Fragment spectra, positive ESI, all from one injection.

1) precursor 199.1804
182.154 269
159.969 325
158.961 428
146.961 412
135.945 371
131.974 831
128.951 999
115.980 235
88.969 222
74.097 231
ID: The ion is C11H23N2O+. This ion alone may not settle the call. Much of the strong signal is not assigned to this ion. tR 2.8 min.

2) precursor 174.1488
157.142 132
156.138 999 C9H18NO+ loss of H2O
114.092 108 C6H12NO+ loss of C3H8O
111.117 131 C8H15+ loss of CH5NO2
100.076 56 C5H10NO+ loss of C4H10O
97.102 33
86.097 281 C5H12N+ loss of C4H8O2
69.071 57 C5H9+
58.066 95 C3H8N+
57.071 58 C4H9+
ID: Ion C9H20NO2+, likely [M+H]+ of C9H19NO2; structure open. Estimated probability 0.86. tR 2.4 min.

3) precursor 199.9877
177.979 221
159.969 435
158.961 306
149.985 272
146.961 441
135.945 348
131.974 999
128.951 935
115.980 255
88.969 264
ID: Likely inorganic or metal-containing ion. Estimated probability 0.80. tR 2.6 min.

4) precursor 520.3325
372.226 76
342.849 80
330.661 90
290.786 102
195.816 76
191.986 77
177.112 77 C8H17O4+
133.086 635 C6H13O3+
89.060 999 C4H9O2+
87.045 73 C4H7O2+
ID: [M+NH4]+ of C22H46O12; best candidate, uncertain: undecaethylene glycol, OCCOCCOCCOCCOCCOCCOCCOCCOCCOCCOCCO. This scan alone may not settle the call. Estimated probability 0.60. tR 2.7 min.
Ranked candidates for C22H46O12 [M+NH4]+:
  undecaethylene glycol, OCCOCCOCCOCCOCCOCCOCCOCCOCCOCCOCCO, p=0.60
  not listed, p=0.40

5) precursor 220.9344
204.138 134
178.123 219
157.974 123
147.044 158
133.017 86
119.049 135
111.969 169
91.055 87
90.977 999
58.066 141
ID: Likely inorganic or metal-containing ion. This scan alone may not settle the call. Estimated probability 0.78. tR 2.4 min.

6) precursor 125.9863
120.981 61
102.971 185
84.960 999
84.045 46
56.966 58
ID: Probably not a sample metabolite as such: calcium adduct ion, CaC3H4NO2+. Estimated probability 0.65. tR 2.7 min.

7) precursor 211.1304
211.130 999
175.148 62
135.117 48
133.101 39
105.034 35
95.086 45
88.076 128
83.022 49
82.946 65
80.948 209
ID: The ion is C10H20NaO3+. This ion alone may not settle the call. tR 2.6 min.

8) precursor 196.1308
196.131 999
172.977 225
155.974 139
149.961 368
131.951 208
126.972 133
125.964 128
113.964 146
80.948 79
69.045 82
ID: The ion is C9H19NNaO2+. This ion alone may not settle the call. Much of the strong signal is not assigned to this ion. tR 2.4 min.

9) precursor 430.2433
430.243 230 C21H36NO8+ precursor
217.126 122
216.123 999 C10H18NO4+
159.065 262 C7H11O4+ from *CCOC(=O)CCC(=O)OC
123.117 282 C9H15+
115.039 128 C5H7O3+ from *C(=O)CCC(=O)OC
102.092 70 C5H12NO+
90.977 89
89.060 115 C4H9O2+ from *CCC(=O)OC
81.070 91 C6H9+
ID: [M+H]+ of C21H35NO8, probably COC(=O)CCC(=O)OCCN1C(C)(C)CC(OC(=O)CCC(=O)OC)CC1(C)C. Estimated probability 0.77. tR 2.9 min.
Ranked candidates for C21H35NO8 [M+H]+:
  COC(=O)CCC(=O)OCCN1C(C)(C)CC(OC(=O)CCC(=O)OC)CC1(C)C, p=0.77
  not listed, p=0.23

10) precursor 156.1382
156.138 999 C9H18NO+ precursor
125.003 109
114.092 106 C6H12NO+ loss of C3H6
111.117 120 C8H15+ loss of CH3NO
106.992 103
86.097 256 C5H12N+ loss of C4H6O
71.086 49 C5H11+ loss of C4H7NO
69.071 86 C5H9+ loss of C4H9NO
58.066 77 C3H8N+ loss of C6H10O
57.071 72 C4H9+ loss of C5H9NO
ID: Likely the lipid FA 9:1 amide (C9H17NO, [M+H]+). Estimated probability 0.75. tR 2.4 min.

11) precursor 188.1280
170.117 999 C9H16NO2+ loss of H2O
153.091 145 C9H13O2+ loss of H2O + NH3
152.107 141 C9H14NO+ loss of 2 H2O
142.123 180 C8H16NO+ loss of CH2O2
135.080 222 C9H11O+ loss of 2 H2O + NH3
125.096 320 C8H13O+ loss of CH5NO2
124.112 131 C8H14N+ loss of CH2O2 + H2O
107.086 294 C8H11+ loss of CH7NO3
97.102 255 C7H13+ loss of C2H5NO3
83.086 108 C6H11+
ID: [M+H]+ of C9H17NO3; best candidate, uncertain: 9-amino-9-oxononanoic acid, NC(=O)CCCCCCCC(=O)O. Estimated probability 0.52. tR 2.5 min.
Ranked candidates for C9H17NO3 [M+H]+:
  9-amino-9-oxononanoic acid, NC(=O)CCCCCCCC(=O)O, p=0.52
  8-amino-7-oxononanoic acid, CC(N)C(=O)CCCCCC(=O)O, p=0.07
  8-amino-2-methyl-8-oxooctanoic acid, CC(CCCCCC(N)=O)C(=O)O, p=0.05
  not listed, p=0.36

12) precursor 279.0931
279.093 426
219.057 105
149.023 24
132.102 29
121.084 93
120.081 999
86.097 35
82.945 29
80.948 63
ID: Small ions: 120.081 C8H10N+. Ranked ion formulas (unconfirmed): C8H15N4O7+ (55% of fragment height). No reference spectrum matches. tR 2.6 min.

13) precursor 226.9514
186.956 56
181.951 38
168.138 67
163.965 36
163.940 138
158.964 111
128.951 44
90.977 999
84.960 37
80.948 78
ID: Likely inorganic or metal-containing ion. Estimated probability 0.80. tR 2.4 min.

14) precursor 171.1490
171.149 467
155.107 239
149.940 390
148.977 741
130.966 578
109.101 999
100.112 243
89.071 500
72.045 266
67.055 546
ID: Tentative composition C9H19N2O+. tR 2.6 min.

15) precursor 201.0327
201.032 46 C7H9N2O3S+ precursor
159.969 104
150.980 43
149.985 47
142.015 58
141.012 999 C5H5N2OS+ loss of C2H4O2
132.969 92 C2HN2O3S+ loss of C5H8
131.974 274 C3H2NO3S+ loss of C4H7N
128.951 60
115.979 74 C3H2NO2S+ loss of C4H7NO
ID: Tentative composition C7H9N2O3S+. Estimated probability 0.64. tR 2.7 min.

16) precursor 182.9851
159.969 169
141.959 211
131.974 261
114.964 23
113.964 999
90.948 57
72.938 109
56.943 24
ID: Likely inorganic or metal-containing ion. Estimated probability 0.80. tR 2.4 min.

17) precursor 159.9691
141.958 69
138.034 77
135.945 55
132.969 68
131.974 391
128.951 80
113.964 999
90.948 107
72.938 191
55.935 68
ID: Likely inorganic or metal-containing ion. Estimated probability 0.80. tR 2.6 min.

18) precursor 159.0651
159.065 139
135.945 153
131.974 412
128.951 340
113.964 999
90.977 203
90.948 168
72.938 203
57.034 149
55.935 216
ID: The ion is C7H11O4+. Possibly formed in the source. Much of the strong signal is not assigned to this ion. tR 2.9 min.

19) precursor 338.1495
338.149 999 C19H20N3O3+ precursor
294.095 32
293.092 122 C17H13N2O3+ loss of C2H7N
267.108 18
266.105 87 C16H14N2O2+•
265.097 84 C16H13N2O2+ from *Cc1c(-c2ccc(C(=O)O)cc2)nc2ccc(C)cn12
221.108 8 C15H13N2+
ID: [M+H]+ of C19H19N3O3, probably Zolpidem carboxylic acid, Cc1ccc2nc(-c3ccc(C(=O)O)cc3)c(CC(=O)N(C)C)n2c1. Estimated probability 0.86. tR 2.5 min.
Ranked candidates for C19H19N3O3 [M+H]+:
  Zolpidem carboxylic acid, Cc1ccc2nc(-c3ccc(C(=O)O)cc3)c(CC(=O)N(C)C)n2c1, p=0.86
  Cc1ccc(-c2nc3ccc(C(=O)O)cn3c2CC(=O)N(C)C)cc1, p=0.09
  not listed, p=0.05

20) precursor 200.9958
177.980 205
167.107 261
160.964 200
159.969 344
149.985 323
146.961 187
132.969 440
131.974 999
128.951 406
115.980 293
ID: Likely inorganic or metal-containing ion. Estimated probability 0.80. tR 2.8 min.

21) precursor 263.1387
263.139 207 C14H19N2O3+ precursor
216.262 47
144.979 49
128.953 151
80.948 146
70.066 999 C4H8N+
65.070 33
62.983 43
60.016 42
ID: Likely Prolylyphenylalanine, O=C(O)C(Cc1ccccc1)NC(=O)C1CCCN1 or a close isomer (C14H18N2O3, [M+H]+). Estimated probability 0.75. tR 2.3 min.
Ranked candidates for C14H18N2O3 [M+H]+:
  Prolylyphenylalanine, O=C(O)C(Cc1ccccc1)NC(=O)C1CCCN1, p=0.75
  not listed, p=0.25

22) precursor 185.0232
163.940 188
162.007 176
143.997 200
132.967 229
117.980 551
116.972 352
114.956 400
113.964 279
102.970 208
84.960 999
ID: Likely inorganic or metal-containing ion. Estimated probability 0.80. tR 2.3 min.

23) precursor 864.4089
376.187 251 C19H26N3O5+
263.102 626 C13H15N2O4+
236.111 131
235.107 999 C12H15N2O3+
201.087 168 C8H13N2O4+
185.129 133 C9H17N2O2+
157.134 121 C8H17N2O+
120.081 208 C8H10N+
86.097 547 C5H12N+
72.081 167 C4H10N+
ID: Ion C38H58N9O14+, likely [M+H]+ of C38H57N9O14; structure open. Estimated probability 0.74. tR 2.9 min.
Ranked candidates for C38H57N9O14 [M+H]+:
  CC(C)CC(NC(=O)C(Cc1ccccc1)NC(=O)C(N)CC(=O)O)C(=O)NC(C)C(=O)NC(CCC(=O)O)C(=O)NCC(=O)NCC(=O)NCC(=O)NC(C(=O)O)C(C)C (in silico), p=0.17
  not listed, p=0.83

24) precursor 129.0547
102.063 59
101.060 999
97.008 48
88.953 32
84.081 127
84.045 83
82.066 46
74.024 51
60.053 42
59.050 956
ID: Losses from the precursor: CO to 101.060. Small ions: 101.060 C5H9O2+. No confident formula. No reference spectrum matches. tR 2.7 min.

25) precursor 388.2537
372.230 40
371.227 214 C16H35O9+ loss of NH3
195.065 33
177.112 148 C8H17O4+ from *CCOCCOCCOCCO
177.054 89 C10H9O3+
134.089 47
133.086 617 C6H13O3+ from *CCOCCOCCO
90.064 56
89.060 999 C4H9O2+ from *CCOCCO
87.044 37
ID: [M+NH4]+ of C16H34O9, probably Octaethylene glycol, OCCOCCOCCOCCOCCOCCOCCOCCO. Estimated probability 0.89. tR 2.4 min.
Ranked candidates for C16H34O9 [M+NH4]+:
  Octaethylene glycol, OCCOCCOCCOCCOCCOCCOCCOCCO, p=0.89
  not listed, p=0.11

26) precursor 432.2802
416.258 33
415.254 76 C18H39O10+ loss of NH3
177.112 132 C8H17O4+ from *CCOCCOCCOCCO
133.086 545 C6H13O3+ from *CCOCCOCCO
90.977 77
90.064 62
89.060 999 C4H9O2+ from *CCOCCO
87.045 56 C4H7O2+
82.946 31
80.949 41
ID: [M+NH4]+ of C18H38O10, probably Nonaethylene glycol, OCCOCCOCCOCCOCCOCCOCCOCCOCCO. Likely class: Organooxygen compounds. Estimated probability 0.86. tR 2.4 min.
Ranked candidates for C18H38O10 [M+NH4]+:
  Nonaethylene glycol, OCCOCCOCCOCCOCCOCCOCCOCCOCCO, p=0.86
  not listed, p=0.14

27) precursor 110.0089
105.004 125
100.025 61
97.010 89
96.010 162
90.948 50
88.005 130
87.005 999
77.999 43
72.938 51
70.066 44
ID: Probably not a sample metabolite as such: magnesium adduct ion, MgC3H4NO2+. Estimated probability 0.94. tR 2.7 min.

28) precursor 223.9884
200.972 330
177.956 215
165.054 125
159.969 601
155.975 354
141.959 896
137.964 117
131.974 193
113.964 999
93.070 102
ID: Likely inorganic or metal-containing ion. Estimated probability 0.80. tR 2.8 min.

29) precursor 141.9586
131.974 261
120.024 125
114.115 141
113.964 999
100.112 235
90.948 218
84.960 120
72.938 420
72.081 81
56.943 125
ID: Likely inorganic or metal-containing ion. Estimated probability 0.80. tR 2.8 min.

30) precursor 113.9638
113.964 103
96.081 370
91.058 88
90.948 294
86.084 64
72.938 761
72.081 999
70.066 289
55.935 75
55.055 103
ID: Probably not a sample metabolite as such: iron adduct ion, FeC2H4NO+. This scan alone may not settle the call. Estimated probability 0.95. tR 2.3 min.

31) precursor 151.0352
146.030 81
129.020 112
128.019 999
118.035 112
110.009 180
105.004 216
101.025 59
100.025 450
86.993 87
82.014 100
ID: Probably not a sample metabolite as such: magnesium adduct ion, MgC5H7N2O2+. Estimated probability 0.79. tR 2.6 min.

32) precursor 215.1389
172.133 381 C9H18NO2+ loss of HNCO
155.126 113
154.123 835 C9H16NO+ loss of CH3NO2
137.096 151 C9H13O+ loss of CH6N2O2
109.101 187 C8H13+
90.977 257
80.948 999
69.071 58 C5H9+
67.055 78 C5H7+
56.050 71 C3H6N+
ID: The ion is C10H19N2O3+. Estimated probability 1.00. tR 2.5 min.

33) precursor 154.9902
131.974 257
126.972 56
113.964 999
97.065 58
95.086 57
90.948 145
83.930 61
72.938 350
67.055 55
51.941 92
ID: Likely inorganic or metal-containing ion. Estimated probability 0.80. tR 2.8 min.

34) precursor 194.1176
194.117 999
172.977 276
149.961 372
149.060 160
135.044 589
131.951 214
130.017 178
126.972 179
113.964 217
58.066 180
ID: The ion is C11H16NO2+. This scan alone may not settle the call. tR 2.8 min.

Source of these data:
Sample origin: Homo sapiens
Mass spectrometer: Q Exactive
Study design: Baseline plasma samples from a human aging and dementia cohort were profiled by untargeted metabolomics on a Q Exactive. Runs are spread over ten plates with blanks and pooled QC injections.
Material: blood plasma
Project: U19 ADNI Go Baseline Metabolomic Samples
